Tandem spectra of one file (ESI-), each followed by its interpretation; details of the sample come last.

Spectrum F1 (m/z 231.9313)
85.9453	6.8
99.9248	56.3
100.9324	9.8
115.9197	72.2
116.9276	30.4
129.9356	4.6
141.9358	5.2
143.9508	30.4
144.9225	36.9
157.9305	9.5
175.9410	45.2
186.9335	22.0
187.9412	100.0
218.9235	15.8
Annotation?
Reads as inorganic or metal-containing ion. RT 7.0 min. Energy setting: 25.

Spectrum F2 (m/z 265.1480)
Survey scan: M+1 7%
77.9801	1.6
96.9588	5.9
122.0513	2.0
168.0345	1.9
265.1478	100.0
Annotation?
Best ion formula, uncertain: C12H25O4S-. RT 6.9 min. Energy setting: 25.

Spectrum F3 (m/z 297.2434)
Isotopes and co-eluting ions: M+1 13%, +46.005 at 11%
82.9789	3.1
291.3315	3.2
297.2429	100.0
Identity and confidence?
Best ion formula, uncertain: C18H33O3-. This scan alone may not settle the call. RT 6.9 min. Energy setting: 25.

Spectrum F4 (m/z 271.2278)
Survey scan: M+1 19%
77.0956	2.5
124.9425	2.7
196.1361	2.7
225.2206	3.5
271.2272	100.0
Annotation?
Composition C16H31O3-; not identified further. This scan alone may not settle the call. RT 7.0 min. Energy setting: 25.

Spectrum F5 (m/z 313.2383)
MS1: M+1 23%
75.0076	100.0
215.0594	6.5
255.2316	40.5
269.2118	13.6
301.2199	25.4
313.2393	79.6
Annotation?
Best ion formula, uncertain: C18H33O4-. RT 6.9 min. Energy setting: 25.

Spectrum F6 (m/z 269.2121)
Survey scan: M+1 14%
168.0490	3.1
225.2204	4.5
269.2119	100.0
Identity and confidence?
Composition C16H29O3-; not identified further. This scan alone may not settle the call. RT 7.0 min. Energy setting: 25.

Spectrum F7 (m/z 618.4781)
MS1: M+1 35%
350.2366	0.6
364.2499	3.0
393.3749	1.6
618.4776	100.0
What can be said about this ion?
Best ion formula, uncertain: C34H68NO6S-. This scan alone may not settle the call. RT 6.9 min. Energy setting: 25.

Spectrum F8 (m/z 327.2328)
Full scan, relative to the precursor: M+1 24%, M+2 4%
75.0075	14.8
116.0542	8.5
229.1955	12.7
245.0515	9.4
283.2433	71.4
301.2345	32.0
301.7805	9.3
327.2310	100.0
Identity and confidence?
Best ion formula, uncertain: C22H31O2-. May be an in-source fragment. RT 7.0 min. Energy setting: 25.
Annotated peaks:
327.2310 = C22H31O2- (precursor)
283.2433 = C21H31- (loss of CO2)
229.1955 = C17H25- (loss of C5H6O2)

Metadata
Acquired on: Thermo Q Exactive Plus Orbitrap
Sample: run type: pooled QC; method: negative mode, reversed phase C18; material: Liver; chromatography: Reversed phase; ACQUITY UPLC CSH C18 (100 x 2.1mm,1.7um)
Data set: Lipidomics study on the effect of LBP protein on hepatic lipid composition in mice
